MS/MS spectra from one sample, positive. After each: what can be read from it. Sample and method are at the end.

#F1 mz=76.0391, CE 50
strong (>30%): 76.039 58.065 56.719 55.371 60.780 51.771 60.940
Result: Tentative composition C2H6NO2+. This scan alone may not settle the call. Much of the strong signal is not assigned to this ion. Observed at 17.3 min.

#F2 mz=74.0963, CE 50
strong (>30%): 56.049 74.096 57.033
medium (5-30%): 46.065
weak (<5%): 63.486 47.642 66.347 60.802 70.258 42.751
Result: Tentative composition C4H12N+. The spectrum may be mixed. Observed at 17.3 min.

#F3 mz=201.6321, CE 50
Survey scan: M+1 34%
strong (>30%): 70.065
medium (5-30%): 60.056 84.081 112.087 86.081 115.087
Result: Unknown. Observed at 17.3 min.

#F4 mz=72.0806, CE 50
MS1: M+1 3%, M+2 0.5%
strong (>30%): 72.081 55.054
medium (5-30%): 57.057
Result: The ion is C4H10N+. Possibly formed in the source. Observed at 17.3 min.
Peaks: 55.054 = C4H7+ loss of NH3 | 72.081 = precursor

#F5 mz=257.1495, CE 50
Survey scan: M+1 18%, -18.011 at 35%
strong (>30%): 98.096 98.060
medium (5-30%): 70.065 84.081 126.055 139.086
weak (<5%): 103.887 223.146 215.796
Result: Ion C12H21N2O4+, likely [M+H]+ of C12H20N2O4; structure open. Likely class: Carboxylic acids and derivatives. Observed at 17.3 min.
Structure candidates for C12H20N2O4 [M+H]+, most likely first: CCC(C)C(NC(=O)CN1CCCC1=O)C(=O)O: 0.10 | CC(C)CC(NC(=O)C1CCCN1C=O)C(=O)O (in silico): 0.06 | CCC(C)C(NC(=O)C1CCCN1C=O)C(=O)O (in silico): 0.05 | CC(C)CC(NC(=O)CN1CCCC1=O)C(=O)O: 0.03 | other: 0.76
Peaks: 70.065 = C4H8N+ loss of C8H13NO4 | 84.081 = C5H10N+ loss of C7H11NO4 | 98.060 = C5H8NO+ loss of C7H13NO3 | 98.096 = C6H12N+ loss of C6H9NO4 | 126.055 = C6H8NO2+ loss of C6H13NO2 | 139.086 = C7H11N2O+ loss of C5H10O3

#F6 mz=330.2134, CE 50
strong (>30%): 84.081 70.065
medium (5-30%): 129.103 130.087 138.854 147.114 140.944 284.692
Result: Ion C14H28N5O4+, likely [M+H]+ of C14H27N5O4; structure open. Observed at 17.3 min.
Peaks: 70.065 = C4H8N+ | 84.081 = C5H10N+ | 129.103 = C6H13N2O+ | 130.087 = C6H12NO2+ | 147.114 = C6H15N2O2+ loss of C8H13N3O2

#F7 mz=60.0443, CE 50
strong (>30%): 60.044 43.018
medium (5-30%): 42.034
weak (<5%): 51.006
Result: The ion is C2H6NO+. Observed at 17.4 min.
Structure candidates for C2H5NO [M+H]+, most likely first: N-Methylformamide, CNC=O: 0.07 | Aminoacetaldehyde, NCC=O: 0.05 | Acetamide, CC(N)=O: 0.04 | other: 0.84
Peaks: 42.034 = C2H4N+ loss of H2O | 43.018 = C2H3O+ loss of NH3 | 60.044 = precursor

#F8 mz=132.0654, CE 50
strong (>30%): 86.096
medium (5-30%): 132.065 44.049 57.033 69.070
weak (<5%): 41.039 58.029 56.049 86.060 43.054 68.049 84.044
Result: The ion is C5H10NO3+. Much of the strong signal is not assigned to this ion. The spectrum may be mixed. Observed at 17.3 min.

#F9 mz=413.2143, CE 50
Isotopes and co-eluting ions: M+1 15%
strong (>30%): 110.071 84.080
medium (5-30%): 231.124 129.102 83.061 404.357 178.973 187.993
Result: [M+H]+ of C17H28N6O6; a weak lead is NCCCCC(NC(=O)C(N)Cc1cnc[nH]1)C(=O)NC(CCC(=O)O)C(=O)O or something close to it. Likely class: Polypeptides. Observed at 17.4 min.
Structure candidates for C17H28N6O6 [M+H]+, most likely first: NCCCCC(NC(=O)C(N)Cc1cnc[nH]1)C(=O)NC(CCC(=O)O)C(=O)O: 0.58 | other: 0.42
Peaks: 83.061 = C4H7N2+ | 84.080 = C5H10N+ | 110.071 = C5H8N3+ | 129.102 = C6H13N2O+ | 187.993 = C4H2N3O6+ | 231.124 = C12H15N4O+ loss of C5H14N2O5

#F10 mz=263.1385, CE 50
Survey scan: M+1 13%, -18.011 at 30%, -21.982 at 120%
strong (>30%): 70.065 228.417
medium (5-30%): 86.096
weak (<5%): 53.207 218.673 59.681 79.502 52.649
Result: Ion C14H19N2O3+, likely [M+H]+ of C14H18N2O3; structure open. Observed at 17.3 min.
Peaks: 70.065 = C4H8N+ loss of C10H11NO3 | 86.096 = C5H12N+ loss of C9H7NO3

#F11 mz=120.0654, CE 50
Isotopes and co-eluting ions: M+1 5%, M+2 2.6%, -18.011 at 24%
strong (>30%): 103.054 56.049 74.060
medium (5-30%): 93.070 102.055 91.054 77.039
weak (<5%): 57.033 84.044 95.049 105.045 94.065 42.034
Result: The ion is C4H10NO3+. Likely class: Carboxylic acids and derivatives. Observed at 17.3 min.
Peaks: 56.049 = C3H6N+ loss of CH2O2 + H2O | 57.033 = C3H5O+ loss of CH5NO2 | 74.060 = C3H8NO+ loss of CH2O2 | 102.055 = C4H8NO2+ loss of H2O

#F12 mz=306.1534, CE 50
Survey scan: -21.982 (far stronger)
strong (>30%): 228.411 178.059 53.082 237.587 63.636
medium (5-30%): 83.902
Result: The ion is C12H21N5NaO3+. This ion alone may not settle the call. Much of the strong signal is not assigned to this ion. Observed at 17.3 min.

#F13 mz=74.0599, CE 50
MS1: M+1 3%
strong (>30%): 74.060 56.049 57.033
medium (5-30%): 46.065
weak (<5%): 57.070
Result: Ion C3H8NO+, likely [M+H]+ of C3H7NO; structure open. Observed at 17.3 min.
Structure candidates for C3H7NO [M+H]+, most likely first: Aminoacetone, CC(=O)CN: 0.39 | Propanamide, CCC(N)=O: 0.09 | 2-aminoprop-2-en-1-ol, C=C(N)CO: 0.03 | other: 0.49
Peaks: 46.065 = C2H8N+ loss of CO | 56.049 = C3H6N+ loss of H2O | 57.033 = C3H5O+ loss of NH3 | 74.060 = precursor

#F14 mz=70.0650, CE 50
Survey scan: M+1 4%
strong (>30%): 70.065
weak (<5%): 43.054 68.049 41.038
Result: The ion is C4H8N+. Observed at 17.3 min.
Peaks: 41.038 = C3H5+ loss of CH3N | 43.054 = C3H7+ loss of HCN | 70.065 = precursor

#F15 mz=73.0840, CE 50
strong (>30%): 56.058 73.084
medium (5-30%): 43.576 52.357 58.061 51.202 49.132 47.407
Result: The ion is C4H10N+. The selected precursor is its M+1 isotope peak. Observed at 17.2 min.

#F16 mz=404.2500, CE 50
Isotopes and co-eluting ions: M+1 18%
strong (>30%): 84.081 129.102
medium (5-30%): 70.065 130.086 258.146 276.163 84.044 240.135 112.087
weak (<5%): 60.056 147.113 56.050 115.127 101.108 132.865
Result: [M+H]+ of C17H33N5O6; a weak lead is lysylglutamyllysine, NCCCCC(N)C(=O)NC(CCC(=O)O)C(=O)NC(CCCCN)C(=O)O or something close to it. Likely class: Polypeptides. Observed at 17.3 min.
Structure candidates for C17H33N5O6 [M+H]+, most likely first: lysylglutamyllysine, NCCCCC(N)C(=O)NC(CCC(=O)O)C(=O)NC(CCCCN)C(=O)O: 0.65 | glutamyllysyllysine, NCCCCC(NC(=O)C(CCCCN)NC(=O)C(N)CCC(=O)O)C(=O)O: 0.04 | other: 0.31
Peaks: 70.065 = C4H8N+ | 84.044 = C4H6NO+ | 84.081 = C5H10N+ | 112.087 = C5H10N3+ | 129.102 = C6H13N2O+ | 130.086 = C6H12NO2+ | 147.113 = C6H15N2O2+ | 240.135 = C11H18N3O3+ loss of C6H16N2O3

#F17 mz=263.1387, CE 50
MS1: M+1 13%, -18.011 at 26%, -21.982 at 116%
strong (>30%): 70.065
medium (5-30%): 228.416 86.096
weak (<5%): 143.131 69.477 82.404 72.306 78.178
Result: Ion C14H19N2O3+, likely [M+H]+ of C14H18N2O3; structure open. Observed at 17.4 min.
Structure candidates for C14H18N2O3 [M+H]+, most likely first: Prolylyphenylalanine, O=C(O)C(Cc1ccccc1)NC(=O)C1CCCN1: 0.23 | other: 0.77
Peaks: 70.065 = C4H8N+ loss of C10H11NO3 | 86.096 = C5H12N+ loss of C9H7NO3

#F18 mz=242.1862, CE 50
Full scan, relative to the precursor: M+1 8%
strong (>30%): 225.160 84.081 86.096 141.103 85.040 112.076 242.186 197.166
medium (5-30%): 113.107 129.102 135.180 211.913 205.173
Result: Ion C12H24N3O2+, likely [M+H]+ of C12H23N3O2; structure open. Observed at 17.2 min.
Structure candidates for C12H23N3O2 [M+H]+, most likely first: 3-(4-aminobutyl)-6-(2-methylpropyl)piperazine-2,5-dione, CC(C)CC1NC(=O)C(CCCCN)NC1=O: 0.23 | 3-(4-aminobutyl)-6-[(2S)-butan-2-yl]piperazine-2,5-dione, CCC(C)C1NC(=O)C(CCCCN)NC1=O (in silico): 0.04 | other: 0.73
Peaks: 84.081 = C5H10N+ loss of C7H14N2O2 | 85.040 = C3H5N2O+ loss of C9H19NO | 86.096 = C5H12N+ loss of C7H12N2O2 | 112.076 = C6H10NO+ loss of C6H14N2O | 113.107 = C6H13N2+ loss of C6H11NO2 | 129.102 = C6H13N2O+ loss of C6H11NO | 141.103 = C7H13N2O+ loss of C5H11NO | 197.166 = C11H21N2O+ loss of CH3NO | 225.160 = C12H21N2O2+ loss of NH3 | 242.186 = precursor

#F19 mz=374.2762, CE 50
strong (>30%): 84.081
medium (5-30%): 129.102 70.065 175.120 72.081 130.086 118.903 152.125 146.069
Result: Ion C17H36N5O4+, likely [M+H]+ of C17H35N5O4; structure open. The spectrum may be mixed. Observed at 17.3 min.
Structure candidates for C17H35N5O4 [M+H]+, most likely first: Lys-Lys-Val, CC(C)C(NC(=O)C(CCCCN)NC(=O)C(N)CCCCN)C(=O)O: 0.21 | lysylvalyllysine, CC(C)C(NC(=O)C(N)CCCCN)C(=O)NC(CCCCN)C(=O)O: 0.09 | other: 0.70
Peaks: 70.065 = C4H8N+ | 72.081 = C4H10N+ | 84.081 = C5H10N+ | 129.102 = C6H13N2O+ | 130.086 = C6H12NO2+

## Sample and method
Organism: Escherichia coli
Mass spectrometer: Thermo Orbitrap Exploris 240
Strain: clinical isolate
Time: 4 h
Dose: 4x MIC
Material: culture supernatant
Project: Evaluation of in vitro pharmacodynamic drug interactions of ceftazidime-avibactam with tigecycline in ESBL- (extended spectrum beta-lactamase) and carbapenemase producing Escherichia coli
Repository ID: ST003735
